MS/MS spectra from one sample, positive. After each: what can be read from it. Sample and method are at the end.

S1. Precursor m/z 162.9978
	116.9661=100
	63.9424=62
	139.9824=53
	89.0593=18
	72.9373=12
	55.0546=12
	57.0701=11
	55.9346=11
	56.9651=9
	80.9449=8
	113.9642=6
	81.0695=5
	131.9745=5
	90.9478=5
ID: Reads as inorganic or metal-containing ion. tR 435 s.

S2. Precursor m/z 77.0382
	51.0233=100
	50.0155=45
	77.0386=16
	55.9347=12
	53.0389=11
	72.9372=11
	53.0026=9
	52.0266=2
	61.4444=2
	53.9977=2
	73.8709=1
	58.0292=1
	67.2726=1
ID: [M+H-H2O]+ of C6H6O; best candidate, uncertain: Phenol, Oc1ccccc1. tR 435 s.
Peaks:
- 77.0386 C6H5+ precursor
- 51.0233 C4H3+ (C2H2 lost)
- 50.0155 C4H2+•
Candidates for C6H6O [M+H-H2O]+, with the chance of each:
- Phenol, Oc1ccccc1, p=0.68
- none of these, p=0.32

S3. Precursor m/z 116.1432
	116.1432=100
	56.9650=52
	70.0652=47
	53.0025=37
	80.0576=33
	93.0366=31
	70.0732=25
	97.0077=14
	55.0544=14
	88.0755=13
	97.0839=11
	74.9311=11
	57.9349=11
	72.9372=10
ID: Best ion formula, uncertain: C7H18N+. This scan alone may not settle the call. tR 436 s.

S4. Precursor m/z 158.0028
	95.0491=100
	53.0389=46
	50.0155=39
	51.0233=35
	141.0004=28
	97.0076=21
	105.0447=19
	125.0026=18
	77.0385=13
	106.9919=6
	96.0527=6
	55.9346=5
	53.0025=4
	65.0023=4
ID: Unassigned. tR 436 s.

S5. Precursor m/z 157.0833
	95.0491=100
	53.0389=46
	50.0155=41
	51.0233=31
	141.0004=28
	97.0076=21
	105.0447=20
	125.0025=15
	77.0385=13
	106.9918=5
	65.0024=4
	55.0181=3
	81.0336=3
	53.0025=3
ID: Best ion formula, uncertain: C6H14NaO3+. This spectrum alone may not be enough to confirm it. tR 437 s.

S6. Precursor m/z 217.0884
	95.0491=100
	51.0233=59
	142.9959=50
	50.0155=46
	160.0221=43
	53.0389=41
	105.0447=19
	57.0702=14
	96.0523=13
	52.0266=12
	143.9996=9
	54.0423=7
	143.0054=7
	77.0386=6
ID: Small ions: 95.0491 C6H7O+, 57.0702 C4H9+, 53.0389 C4H5+, 51.0233 C4H3+. tR 437 s.

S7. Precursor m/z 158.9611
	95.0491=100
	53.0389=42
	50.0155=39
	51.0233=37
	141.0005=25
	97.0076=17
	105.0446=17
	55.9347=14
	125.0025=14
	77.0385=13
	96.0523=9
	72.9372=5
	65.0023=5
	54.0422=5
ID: No confident match or formula. tR 439 s.

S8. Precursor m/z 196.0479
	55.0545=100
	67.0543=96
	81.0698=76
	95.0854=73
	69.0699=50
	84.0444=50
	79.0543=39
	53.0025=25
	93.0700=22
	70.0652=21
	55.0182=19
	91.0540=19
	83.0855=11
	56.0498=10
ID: Small ions: 91.0540 C7H7+, 84.0444 C4H6NO+, 56.0498 C3H6N+, 55.0182 C3H3O+. tR 439 s.

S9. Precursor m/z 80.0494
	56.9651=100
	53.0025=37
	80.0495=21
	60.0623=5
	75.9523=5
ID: Best ion formula, uncertain: C5H6N+. This scan alone may not settle the call. Some main peaks are unassigned, so the spectrum may be mixed. tR 440 s.

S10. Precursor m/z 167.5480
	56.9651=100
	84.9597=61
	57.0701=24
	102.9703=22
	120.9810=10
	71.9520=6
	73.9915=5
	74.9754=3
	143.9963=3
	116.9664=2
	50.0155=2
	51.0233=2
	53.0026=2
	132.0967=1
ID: Reads as inorganic or metal-containing ion. tR 440 s.

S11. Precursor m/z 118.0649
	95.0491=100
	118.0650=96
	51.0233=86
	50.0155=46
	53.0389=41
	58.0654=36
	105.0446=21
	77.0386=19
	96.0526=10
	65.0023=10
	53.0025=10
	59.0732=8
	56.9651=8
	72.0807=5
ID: Composition C8H8N+; not identified further. tR 441 s.
Peaks:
- 118.0650 C8H8N+ precursor
- 77.0386 C6H5+ (C2H3N lost)
- 53.0389 C4H5+ (C4H3N lost)
- 51.0233 C4H3+ (C4H5N lost)
- 50.0155 C4H2+•

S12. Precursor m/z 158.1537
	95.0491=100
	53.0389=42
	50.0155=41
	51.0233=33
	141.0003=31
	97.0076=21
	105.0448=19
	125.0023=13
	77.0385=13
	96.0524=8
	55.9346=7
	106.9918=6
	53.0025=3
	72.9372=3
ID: Best ion formula, uncertain: C9H20NO+. This spectrum alone may not be enough to confirm it. Some main peaks are unassigned, so the spectrum may be mixed. tR 441 s.

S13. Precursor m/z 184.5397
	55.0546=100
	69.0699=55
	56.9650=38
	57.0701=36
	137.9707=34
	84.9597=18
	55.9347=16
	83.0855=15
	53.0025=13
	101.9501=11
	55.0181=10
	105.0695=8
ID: Not annotated. tR 442 s.

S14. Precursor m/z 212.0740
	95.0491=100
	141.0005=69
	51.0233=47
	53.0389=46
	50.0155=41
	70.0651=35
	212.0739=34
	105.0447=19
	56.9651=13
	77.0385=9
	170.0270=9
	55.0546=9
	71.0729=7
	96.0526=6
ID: Best ion formula, uncertain: C10H14NO2S+. tR 442 s.
Peaks:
- 212.0739 C10H14NO2S+ precursor
- 170.0270 C7H8NO2S+ (C3H6 lost)
- 141.0005 C6H5O2S+ (C4H9N lost)
- 95.0491 C6H7O+
- 77.0385 C6H5+
- 70.0651 C4H8N+
- 55.0546 C4H7+
- 53.0389 C4H5+
- 51.0233 C4H3+
- 50.0155 C4H2+•
Candidates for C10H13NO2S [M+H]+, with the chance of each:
- 1-(benzenesulfonyl)pyrrolidine, O=S(=O)(c1ccccc1)N1CCCC1, p=0.44
- none of these, p=0.56

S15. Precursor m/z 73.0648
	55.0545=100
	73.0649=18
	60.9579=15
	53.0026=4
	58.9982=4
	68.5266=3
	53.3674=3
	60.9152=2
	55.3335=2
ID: C4H9O+; most likely C4H8O as [M+H]+. No structure assigned. tR 443 s.
Peaks:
- 73.0649 C4H9O+ precursor
- 55.0545 C4H7+ (H2O lost)
Candidates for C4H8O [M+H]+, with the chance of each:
- Tetrahydrofuran, C1CCOC1, p=0.34
- Butanone, CCC(C)=O, p=0.08
- 2-methylpropanal, CC(C)C=O, p=0.06
- Cyclobutanol, OC1CCC1, p=0.03
- none of these, p=0.49

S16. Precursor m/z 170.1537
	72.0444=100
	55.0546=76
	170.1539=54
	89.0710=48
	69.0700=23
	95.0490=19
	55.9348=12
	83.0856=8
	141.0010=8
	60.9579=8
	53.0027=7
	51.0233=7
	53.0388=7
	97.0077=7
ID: C10H20NO+; most likely C10H19NO as [M+H]+. No structure assigned. tR 443 s.
Peaks:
- 170.1539 C10H20NO+ precursor
- 83.0856 C6H11+ (C4H9NO lost)
- 72.0444 C3H6NO+ (C7H14 lost)
- 69.0700 C5H9+
- 55.0546 C4H7+
- 53.0388 C4H5+
- 53.0027 C3HO+
- 51.0233 C4H3+

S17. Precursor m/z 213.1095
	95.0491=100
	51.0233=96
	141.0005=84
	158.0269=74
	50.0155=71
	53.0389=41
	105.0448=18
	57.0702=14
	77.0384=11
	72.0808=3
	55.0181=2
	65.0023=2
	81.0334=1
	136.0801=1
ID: Small ions: 105.0448 C6H5N2+, 57.0702 C4H9+. tR 443 s.

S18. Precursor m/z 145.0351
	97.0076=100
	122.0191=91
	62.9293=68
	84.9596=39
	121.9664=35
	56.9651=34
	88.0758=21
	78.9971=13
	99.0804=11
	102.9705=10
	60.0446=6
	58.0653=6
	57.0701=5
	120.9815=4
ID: Unassigned. tR 444 s.

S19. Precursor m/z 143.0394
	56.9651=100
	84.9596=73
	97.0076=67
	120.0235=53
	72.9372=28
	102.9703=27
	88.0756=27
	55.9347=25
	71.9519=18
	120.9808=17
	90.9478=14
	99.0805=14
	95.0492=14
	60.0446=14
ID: Small ions: 95.0492 C6H7O+. tR 445 s.

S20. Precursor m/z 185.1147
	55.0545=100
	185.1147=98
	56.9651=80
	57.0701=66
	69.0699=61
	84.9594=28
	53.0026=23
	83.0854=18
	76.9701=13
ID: Best ion formula, uncertain: C8H18NaO3+. This scan alone may not settle the call. tR 445 s.
Peaks:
- 185.1147 C8H18NaO3+ precursor
- 83.0854 C6H11+
- 69.0699 C5H9+
- 57.0701 C4H9+
- 55.0545 C4H7+

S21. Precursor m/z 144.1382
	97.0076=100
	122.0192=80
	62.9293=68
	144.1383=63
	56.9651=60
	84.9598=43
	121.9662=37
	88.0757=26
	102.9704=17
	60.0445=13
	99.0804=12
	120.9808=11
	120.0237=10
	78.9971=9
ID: C8H18NO+; most likely C8H17NO as [M+H]+. No structure assigned. Some main peaks are unassigned, so the spectrum may be mixed. tR 445 s.

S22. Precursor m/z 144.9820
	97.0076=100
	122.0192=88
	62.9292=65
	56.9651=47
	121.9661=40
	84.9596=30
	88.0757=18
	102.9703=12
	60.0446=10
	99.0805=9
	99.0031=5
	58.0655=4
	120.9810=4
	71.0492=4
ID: Reads as inorganic or metal-containing ion. This scan alone may not settle the call. tR 445 s.

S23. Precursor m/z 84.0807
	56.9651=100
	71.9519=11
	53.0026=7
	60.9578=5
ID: Composition C5H10N+; not identified further. This scan alone may not settle the call. Some main peaks are unassigned, so the spectrum may be mixed. tR 446 s.

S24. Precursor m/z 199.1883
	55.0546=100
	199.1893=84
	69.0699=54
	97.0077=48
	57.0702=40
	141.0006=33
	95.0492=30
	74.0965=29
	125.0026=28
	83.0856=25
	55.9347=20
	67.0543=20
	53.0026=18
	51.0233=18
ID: C12H24NO+; most likely C12H23NO as [M+H]+. No structure assigned. What was isolated is the M+1 isotope of that ion. tR 446 s.

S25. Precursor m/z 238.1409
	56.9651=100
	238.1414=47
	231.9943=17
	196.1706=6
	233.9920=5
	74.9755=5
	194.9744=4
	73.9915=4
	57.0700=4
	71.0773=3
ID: Composition C11H21NNaO3+; not identified further. This ion alone may not settle the call. Some main peaks are unassigned, so the spectrum may be mixed. tR 446 s.

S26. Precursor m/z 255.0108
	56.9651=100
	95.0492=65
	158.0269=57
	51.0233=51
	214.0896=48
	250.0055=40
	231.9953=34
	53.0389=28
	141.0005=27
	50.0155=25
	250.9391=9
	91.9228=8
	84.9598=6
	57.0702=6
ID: Small ions: 53.0389 C4H5+, 51.0233 C4H3+. tR 446 s.

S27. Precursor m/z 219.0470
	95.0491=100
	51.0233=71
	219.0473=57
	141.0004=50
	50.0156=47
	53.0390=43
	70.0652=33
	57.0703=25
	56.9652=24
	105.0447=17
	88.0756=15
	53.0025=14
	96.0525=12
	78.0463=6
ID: Mass differences fit C6H6 to 141.0004. Small ions: 95.0491 C6H7O+, 53.0390 C4H5+, 51.0233 C4H3+. tR 447 s.

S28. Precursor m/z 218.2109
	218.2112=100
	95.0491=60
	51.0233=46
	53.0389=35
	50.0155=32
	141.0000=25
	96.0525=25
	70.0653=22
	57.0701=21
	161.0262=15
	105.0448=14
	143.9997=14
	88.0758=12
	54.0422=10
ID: Best ion formula, uncertain: C12H28NO2+. tR 447 s.

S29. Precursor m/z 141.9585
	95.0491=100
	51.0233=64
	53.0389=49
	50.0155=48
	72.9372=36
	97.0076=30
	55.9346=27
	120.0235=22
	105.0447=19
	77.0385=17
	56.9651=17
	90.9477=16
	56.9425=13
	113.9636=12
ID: Probably not a sample metabolite as such: iron adduct ion, FeC3H4NO2+. tR 447 s.

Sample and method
Organism or sample type: Homo sapiens
Mass spectrometer: Q Exactive
This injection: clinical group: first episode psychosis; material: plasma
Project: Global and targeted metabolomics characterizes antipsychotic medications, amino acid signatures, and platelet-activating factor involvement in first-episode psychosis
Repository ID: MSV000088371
